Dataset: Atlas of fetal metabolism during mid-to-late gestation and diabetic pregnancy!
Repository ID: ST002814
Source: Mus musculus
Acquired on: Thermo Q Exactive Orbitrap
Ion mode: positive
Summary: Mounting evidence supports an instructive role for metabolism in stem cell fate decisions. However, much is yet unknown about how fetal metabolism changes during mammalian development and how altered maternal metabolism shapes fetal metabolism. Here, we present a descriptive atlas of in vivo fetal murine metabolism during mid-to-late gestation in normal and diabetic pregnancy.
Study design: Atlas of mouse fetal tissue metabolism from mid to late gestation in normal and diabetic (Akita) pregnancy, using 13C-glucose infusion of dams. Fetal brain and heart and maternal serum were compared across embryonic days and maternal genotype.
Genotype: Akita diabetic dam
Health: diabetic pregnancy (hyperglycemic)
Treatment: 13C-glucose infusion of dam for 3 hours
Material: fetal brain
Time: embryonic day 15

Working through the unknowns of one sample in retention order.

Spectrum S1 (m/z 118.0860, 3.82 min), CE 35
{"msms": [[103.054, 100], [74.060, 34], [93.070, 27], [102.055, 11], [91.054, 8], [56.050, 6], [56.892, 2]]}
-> Composition C5H12NO2+; not identified further. Much of the strong signal is not assigned to this ion.

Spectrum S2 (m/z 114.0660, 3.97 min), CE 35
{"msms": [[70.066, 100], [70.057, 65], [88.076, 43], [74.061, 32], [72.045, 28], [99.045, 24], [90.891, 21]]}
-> Composition C4H8N3O+; not identified further. A better scan would help confirm this.

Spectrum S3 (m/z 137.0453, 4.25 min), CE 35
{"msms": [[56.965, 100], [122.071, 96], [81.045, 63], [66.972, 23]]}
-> Tentative composition C5H5N4O+. A better scan would help confirm this. Much of the strong signal is not assigned to this ion.
